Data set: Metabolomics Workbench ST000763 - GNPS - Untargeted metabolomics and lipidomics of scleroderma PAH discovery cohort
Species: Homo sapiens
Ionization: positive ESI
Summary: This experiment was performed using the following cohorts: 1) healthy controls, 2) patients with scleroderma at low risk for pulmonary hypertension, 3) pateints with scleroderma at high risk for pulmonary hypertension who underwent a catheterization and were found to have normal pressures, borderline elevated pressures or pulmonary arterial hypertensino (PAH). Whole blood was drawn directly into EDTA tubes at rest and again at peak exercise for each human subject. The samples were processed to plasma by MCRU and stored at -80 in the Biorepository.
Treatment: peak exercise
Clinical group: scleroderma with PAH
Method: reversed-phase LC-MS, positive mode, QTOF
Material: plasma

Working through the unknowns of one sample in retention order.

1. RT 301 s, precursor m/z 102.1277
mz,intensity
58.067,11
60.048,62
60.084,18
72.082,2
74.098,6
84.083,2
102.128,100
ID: Tentative composition C6H16N+.

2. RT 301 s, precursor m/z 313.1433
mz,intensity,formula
88.116,3,
91.055,91,C7H7+
91.077,5,
100.113,3,
149.024,100,C8H5O3+
205.086,35,C12H13O3+
211.158,3,
212.141,5,
239.074,9,
271.940,3,
296.141,2,
296.176,3,
296.197,5,
313.143,47,precursor
ID: Likely Benzyl butyl phthalate, CCCCOC(=O)c1ccccc1C(=O)OCc1ccccc1 or a close isomer (C19H20O4, [M+H]+). Class: Benzene and substituted derivatives. (p = 0.81).
Structure candidates for C19H20O4 [M+H]+, most likely first: Benzyl butyl phthalate, CCCCOC(=O)c1ccccc1C(=O)OCc1ccccc1: 0.45; not listed: 0.55

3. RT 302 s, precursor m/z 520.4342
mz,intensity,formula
88.077,18,C4H10NO+
88.113,60,C5H14N+
97.072,4,
100.113,11,
101.118,6,
130.158,4,C8H20N+
421.237,5,
447.263,4,
502.365,4,
503.233,5,
503.304,15,
503.340,12,
503.411,6,
520.434,100,precursor
ID: Tentative composition C30H59NNaO4+. Another ion of the same compound would help confirm this. (p = 0.60)

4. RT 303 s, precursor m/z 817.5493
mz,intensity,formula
163.113,6,C11H15O+
184.073,2,
219.175,9,C15H23O+
470.227,4,C25H32N3O6+
503.293,5,C31H39N2O4+
576.272,19,C32H38N3O7+
632.329,32,
688.396,69,C40H54N3O7+
713.495,10,C41H67N3O7+•
744.456,15,C44H62N3O7+ (C4H11N lost)
757.536,4,
759.578,11,
800.526,4,
817.550,100,precursor
ID: Tentative composition C48H73N4O7+. This scan alone may not settle the call. (p = 0.66)

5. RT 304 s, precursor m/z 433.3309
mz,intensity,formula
57.073,6,
71.087,11,
85.102,12,C6H13+
99.115,2,
127.147,6,C9H19+
141.163,7,C10H21+
149.024,33,C8H5O3+
167.034,1,C8H7O4+
275.163,9,C17H23O3+
289.179,9,C18H25O3+
293.173,2,C17H25O4+
307.189,3,C18H27O4+
416.214,1,
433.331,100,precursor
ID: Ion C27H45O4+, likely [M+H]+ of C27H44O4; structure open. (p = 1.00).
Structure candidates for C27H44O4 [M+H]+, most likely first: 2-O-decyl 1-O-nonyl benzene-1,2-dicarboxylate, CCCCCCCCCCOC(=O)c1ccccc1C(=O)OCCCCCCCCC: 0.30; CC(C)CCCCCCCOC(=O)c1ccccc1C(=O)OCCCCCCC(C)C: 0.03; CC(CCCOC(=O)c1ccccc1C(=O)OCCC(C)CC(C)(C)C)CC(C)(C)C (in silico): 0.03; not listed: 0.64

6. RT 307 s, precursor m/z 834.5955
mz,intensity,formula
236.237,14,C16H30N+
254.249,2,
264.268,7,C18H34N+
462.469,2,
474.465,10,C32H60NO+
492.477,82,C32H62NO2+
510.485,16,C32H64NO3+
654.524,3,
774.513,4,
816.582,95,C44H82NO12+ (H2O lost)
834.592,100,precursor
ID: Tentatively the lipid Hex2Cer 32:1;O2 (C44H83NO13, [M+H]+). (p = 0.57)

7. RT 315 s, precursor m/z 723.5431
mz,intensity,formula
540.474,21,
664.467,34,C36H68NNaO6P+ (C3H9N lost)
721.233,1,
723.539,100,precursor
ID: Tentatively the lipid SM 34:2;O2 (C39H77N2O6P, [M+Na]+). (p = 0.55)

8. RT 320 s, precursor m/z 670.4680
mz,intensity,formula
119.086,23,C9H11+
385.295,4,
519.367,6,C31H51O6+
533.360,4,
653.441,100,C40H61O7+ (NH3 lost)
670.467,44,precursor
ID: Ion C40H64NO7+, likely [M+NH4]+ of C40H60O7; structure open. (p = 0.78).
Structure candidates for C40H60O7 [M+NH4]+, most likely first: CCCCCCCCCCCCCCCCCC(=O)OCC(O)C1OC(c2ccc(C)cc2)OC2COC(c3ccc(C)cc3)OC21: 0.30; CCCCCCCCCCCCCCCCCC(=O)OCC(O)C1OC(c2ccc(C)c(C)c2)OC2COC(c3ccccc3)OC21 (in silico): 0.03; CCCCCCCCCCCCCCCC(=O)OCC(O)C1OC(c2ccc(CC)cc2)OC2COC(c3ccc(CC)cc3)OC21 (in silico): 0.03; not listed: 0.64

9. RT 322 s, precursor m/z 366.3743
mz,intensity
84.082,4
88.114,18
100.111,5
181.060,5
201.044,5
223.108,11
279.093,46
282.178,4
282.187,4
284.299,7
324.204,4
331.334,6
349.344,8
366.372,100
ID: Tentative composition C24H48NO+.

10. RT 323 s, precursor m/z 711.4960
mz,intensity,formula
59.063,18,
528.475,65,C35H62NO2+
652.468,100,C41H64O6+•
699.542,8,
ID: Tentative composition C42H67N2O7+. Another ion of the same compound would help confirm this. (p = 0.60)

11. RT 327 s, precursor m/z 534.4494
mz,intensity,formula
88.076,25,C4H10NO+
88.113,48,C5H14N+
100.110,2,
100.119,2,
144.116,2,
171.143,1,
397.029,5,
397.047,5,
435.174,4,
439.124,15,
499.236,2,
516.503,2,
517.230,6,
534.452,100,precursor
ID: Tentative composition C33H60NO4+. This scan alone may not settle the call. (p = 0.81)

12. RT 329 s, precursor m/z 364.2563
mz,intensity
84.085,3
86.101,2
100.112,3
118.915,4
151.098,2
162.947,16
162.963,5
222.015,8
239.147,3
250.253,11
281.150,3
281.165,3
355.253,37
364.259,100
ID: Small ions: 100.112 C6H14N+.

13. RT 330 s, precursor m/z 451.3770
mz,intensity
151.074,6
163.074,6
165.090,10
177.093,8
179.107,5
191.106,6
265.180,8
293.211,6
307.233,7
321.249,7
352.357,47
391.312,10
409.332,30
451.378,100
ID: Mass differences fit C3H6 to 409.332.

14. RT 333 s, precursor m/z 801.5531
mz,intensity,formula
203.144,9,C14H19O+
219.174,100,C15H23O+
566.360,2,
616.339,2,
672.403,3,
728.465,11,C44H62N3O6+ (C4H11N lost)
784.526,42,C48H70N3O6+ (NH3 lost)
798.989,2,
801.552,61,precursor
ID: Tentatively Irganox 3114, CC(C)(C)c1cc(Cn2c(=O)n(Cc3cc(C(C)(C)C)c(O)c(C(C)(C)C)c3)c(=O)n(Cc3cc(C(C)(C)C)c(O)c(C(C)(C)C)c3)c2=O)cc(C(C)(C)C)c1O (C48H69N3O6, [M+NH4]+). Class: Benzene and substituted derivatives. (p = 0.66).
Structure candidates for C48H69N3O6 [M+NH4]+, most likely first: Irganox 3114, CC(C)(C)c1cc(Cn2c(=O)n(Cc3cc(C(C)(C)C)c(O)c(C(C)(C)C)c3)c(=O)n(Cc3cc(C(C)(C)C)c(O)c(C(C)(C)C)c3)c2=O)cc(C(C)(C)C)c1O: 0.66; not listed: 0.34

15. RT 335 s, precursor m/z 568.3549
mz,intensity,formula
327.078,7,C18H16O4P+
383.141,15,C22H24O4P+
439.204,53,C26H32O4P+
495.264,43,C30H40O4P+ (C4H11N lost)
551.329,100,C34H48O4P+ (NH3 lost)
568.358,15,precursor
ID: Ion C34H51NO4P+, likely [M+NH4]+ of C34H47O4P; structure open. (p = 0.90).
Structure candidates for C34H47O4P [M+NH4]+, most likely first: bis(2,4-ditert-butylphenyl) phenyl phosphate, CC(C)(C)c1ccc(OP(=O)(Oc2ccccc2)Oc2ccc(C(C)(C)C)cc2C(C)(C)C)c(C(C)(C)C)c1: 0.22; CC(C)(C)c1ccc(OP(=O)(Oc2ccc(C(C)(C)C)cc2)Oc2ccc(C(C)(C)C)cc2C(C)(C)C)cc1 (in silico): 0.12; not listed: 0.66

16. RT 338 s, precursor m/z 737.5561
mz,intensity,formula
554.491,13,
678.483,27,C37H70NNaO6P+ (C3H9N lost)
737.558,100,precursor
ID: Ion C40H79N2NaO6P+, likely [M+Na]+ of C40H79N2O6P; structure open. (p = 0.96)

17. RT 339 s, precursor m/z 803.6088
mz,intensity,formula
184.073,4,
219.175,100,C15H23O+
220.178,80,
221.181,20,
620.473,5,
730.469,4,
744.470,6,
786.533,35,
ID: Tentatively the lipid SM 42:7;O2 (C47H83N2O6P, [M+H]+). Another ion of the same compound would help confirm this. (p = 0.50)

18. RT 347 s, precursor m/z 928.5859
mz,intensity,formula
651.536,100,
911.562,19,C49H84O13P+ (NH3 lost)
ID: Tentatively the lipid PI 40:6 (C49H83O13P, [M+NH4]+). (p = 0.58)

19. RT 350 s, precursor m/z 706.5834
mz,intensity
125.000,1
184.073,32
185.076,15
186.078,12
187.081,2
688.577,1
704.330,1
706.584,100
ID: Candidate ion formulas, none certain: C38H81N3O6P+ 0.08.

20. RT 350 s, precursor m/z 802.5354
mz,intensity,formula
146.982,1,
184.073,1,
219.174,2,C15H23O+
220.177,1,
597.491,1,
619.471,14,
703.573,1,
743.463,15,C41H69NaO8P+ (C3H9N lost)
780.552,1,
781.557,1,
802.538,100,precursor
ID: Likely the lipid PC 36:5 (C44H78NO8P, [M+Na]+). (p = 0.85)

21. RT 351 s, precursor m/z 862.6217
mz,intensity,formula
184.075,2,
264.268,21,C18H34N+
282.277,2,
490.499,2,
502.498,11,C34H64NO+
504.510,2,
520.508,81,C34H66NO2+
538.518,12,C34H68NO3+
682.560,4,C40H76NO7+
802.544,7,
804.550,10,C42H78NO13+ (C4H10 lost)
844.615,90,C46H86NO12+ (H2O lost)
862.625,100,precursor
ID: Tentatively the lipid Hex2Cer 34:1;O2 (C46H87NO13, [M+H]+). (p = 0.67)

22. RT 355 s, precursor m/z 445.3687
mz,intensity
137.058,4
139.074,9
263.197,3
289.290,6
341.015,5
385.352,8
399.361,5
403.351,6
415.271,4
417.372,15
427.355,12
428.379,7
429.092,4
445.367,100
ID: The ion is C29H49O3+. This scan alone may not settle the call.

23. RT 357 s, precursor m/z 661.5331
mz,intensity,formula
264.271,5,
429.373,1,
502.497,20,C34H64NO+
512.009,2,
520.510,57,C34H66NO2+
600.438,2,
600.480,3,
626.527,6,
643.495,1,
643.521,9,C36H72N2O5P+ (H2O lost)
644.528,5,
659.401,1,
661.533,100,precursor
ID: Likely the lipid PE-Cer 34:1;O2 (C36H73N2O6P, [M+H]+). (p = 0.72)

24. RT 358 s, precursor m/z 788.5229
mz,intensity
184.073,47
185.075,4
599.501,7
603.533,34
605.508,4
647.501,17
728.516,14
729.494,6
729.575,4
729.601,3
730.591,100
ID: Tentative composition C45H75NO8P+. This scan alone may not settle the call.

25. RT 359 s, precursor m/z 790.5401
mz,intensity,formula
184.073,87,
369.350,100,
404.386,39,
569.511,4,
605.548,5,
607.471,38,
649.525,14,
692.505,5,
703.572,7,
731.458,47,C40H69NaO8P+ (C3H9N lost)
732.571,12,
751.568,26,
752.573,21,
778.519,4,
ID: Tentative composition C43H78NNaO8P+. (p = 0.77)

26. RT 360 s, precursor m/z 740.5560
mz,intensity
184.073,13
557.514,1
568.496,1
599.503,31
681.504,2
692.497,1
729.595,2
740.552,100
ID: Candidate ion formulas, none certain: C40H80NNaO7P+ 0.09.

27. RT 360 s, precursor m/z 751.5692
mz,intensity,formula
568.506,16,
692.499,27,C38H72NNaO6P+ (C3H9N lost)
751.572,100,precursor
ID: [M+Na]+ of SM 36:2;O2, C41H81N2O6P. (p = 0.96)

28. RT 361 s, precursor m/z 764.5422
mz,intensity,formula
184.073,17,C5H15NO4P+
337.273,1,
339.290,3,C21H39O3+
579.536,1,
623.504,47,
706.539,40,C38H77NO8P+ (C2H2O2 lost)
764.548,100,precursor
ID: Likely the lipid PS 34:0 (C40H78NO10P, [M+H]+). (p = 0.79)

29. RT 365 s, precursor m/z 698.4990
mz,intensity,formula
119.086,20,C9H11+
413.327,3,
547.398,4,C33H55O6+
681.473,100,C42H65O7+ (NH3 lost)
698.500,51,precursor
ID: Tentative composition C42H68NO7+. (p = 0.58).
Structure candidates for C42H64O7 [M+NH4]+, most likely first: CCCCCCCCCCCCCCCCCC(=O)OCC(O)C1OC(c2ccc(C)c(C)c2)OC2COC(c3ccc(C)c(C)c3)OC21: 0.14; not listed: 0.86
